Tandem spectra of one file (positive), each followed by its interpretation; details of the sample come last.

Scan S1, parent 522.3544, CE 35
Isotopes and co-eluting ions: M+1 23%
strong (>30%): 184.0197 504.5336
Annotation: Ion formula probably C26H53NO7P+. A better scan would help confirm this. Much of the strong signal is not assigned to this ion. RT = 90.3 min

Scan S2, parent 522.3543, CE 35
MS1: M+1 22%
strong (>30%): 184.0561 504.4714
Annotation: Ion formula probably C26H53NO7P+. A better scan would help confirm this. RT = 90.3 min

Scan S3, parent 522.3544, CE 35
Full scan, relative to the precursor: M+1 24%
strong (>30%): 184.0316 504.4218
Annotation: Ion formula probably C26H53NO7P+. Confidence 0.59. RT = 90.3 min

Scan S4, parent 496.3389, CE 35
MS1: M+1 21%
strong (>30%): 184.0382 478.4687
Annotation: Ion formula probably C24H51NO7P+. A better scan would help confirm this. Much of the strong signal is not assigned to this ion. RT = 90.3 min

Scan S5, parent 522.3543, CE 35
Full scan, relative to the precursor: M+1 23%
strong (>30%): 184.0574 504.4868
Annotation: Ion formula probably C26H53NO7P+. A better scan would help confirm this. RT = 90.3 min

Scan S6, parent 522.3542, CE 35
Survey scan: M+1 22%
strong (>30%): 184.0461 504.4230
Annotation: Ion formula probably C26H53NO7P+. A better scan would help confirm this. RT = 90.4 min

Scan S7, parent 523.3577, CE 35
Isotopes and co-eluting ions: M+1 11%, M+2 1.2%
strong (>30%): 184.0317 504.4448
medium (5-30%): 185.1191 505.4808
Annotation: Ion formula probably C26H53NO7P+. What was isolated is the M+1 isotope of that ion. Confidence 0.74. RT = 90.4 min

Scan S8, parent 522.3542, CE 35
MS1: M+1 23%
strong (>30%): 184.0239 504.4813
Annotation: Ion formula probably C26H53NO7P+. A better scan would help confirm this. RT = 90.4 min

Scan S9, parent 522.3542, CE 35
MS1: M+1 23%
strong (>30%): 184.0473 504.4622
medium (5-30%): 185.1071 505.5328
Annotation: Ion formula probably C26H53NO7P+. A better scan would help confirm this. Much of the strong signal is not assigned to this ion. RT = 90.4 min

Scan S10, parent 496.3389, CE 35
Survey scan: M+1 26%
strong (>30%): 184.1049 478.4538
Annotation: Ion formula probably C24H51NO7P+. A better scan would help confirm this. Much of the strong signal is not assigned to this ion. RT = 90.4 min

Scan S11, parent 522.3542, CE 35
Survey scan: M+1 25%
strong (>30%): 184.0152 [C7H7NO3P+] 504.5383
Annotation: Ion formula probably C26H53NO7P+. A better scan would help confirm this. Confidence 0.74. RT = 90.4 min

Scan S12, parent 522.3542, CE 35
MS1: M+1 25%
strong (>30%): 184.0166 [C7H7NO3P+] 504.4396
Annotation: Ion formula probably C26H53NO7P+. A better scan would help confirm this. Confidence 0.74. RT = 90.4 min

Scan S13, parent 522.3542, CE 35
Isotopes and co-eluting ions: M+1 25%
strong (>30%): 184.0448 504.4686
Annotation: Ion formula probably C26H53NO7P+. A better scan would help confirm this. RT = 90.5 min

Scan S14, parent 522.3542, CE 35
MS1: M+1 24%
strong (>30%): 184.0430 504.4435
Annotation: Ion formula probably C26H53NO7P+. A better scan would help confirm this. Confidence 0.88. RT = 90.5 min

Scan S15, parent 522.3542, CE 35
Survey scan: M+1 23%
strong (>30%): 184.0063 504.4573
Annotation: Ion formula probably C26H53NO7P+. A better scan would help confirm this. RT = 90.5 min

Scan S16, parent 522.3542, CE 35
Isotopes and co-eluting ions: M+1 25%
strong (>30%): 184.0601 [C8H10NO4+] 504.4451
Annotation: Ion formula probably C26H53NO7P+. A better scan would help confirm this. Confidence 0.70. RT = 90.5 min

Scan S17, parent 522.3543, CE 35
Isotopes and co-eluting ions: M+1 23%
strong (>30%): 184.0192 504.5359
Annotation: Ion formula probably C26H53NO7P+. A better scan would help confirm this. Much of the strong signal is not assigned to this ion. RT = 90.6 min

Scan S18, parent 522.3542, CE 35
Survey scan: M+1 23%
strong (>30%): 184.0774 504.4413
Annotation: Ion formula probably C26H53NO7P+. RT = 90.6 min

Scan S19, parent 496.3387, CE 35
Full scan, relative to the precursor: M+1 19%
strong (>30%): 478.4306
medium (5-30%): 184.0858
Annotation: Ion formula probably C24H51NO7P+. A better scan would help confirm this. Much of the strong signal is not assigned to this ion. RT = 90.6 min

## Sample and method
Listed for the study as a whole: Petroselinum crispum, blank sample
Instrument: LTQ-FT (Thermo Fisher Scientific)
Run details: cultivar: Paramount; tissue: root; treatment: cultivation shelf grown, 34S labeled; organism: Petroselinum crispum
Project: LC-MS analysis of parsley
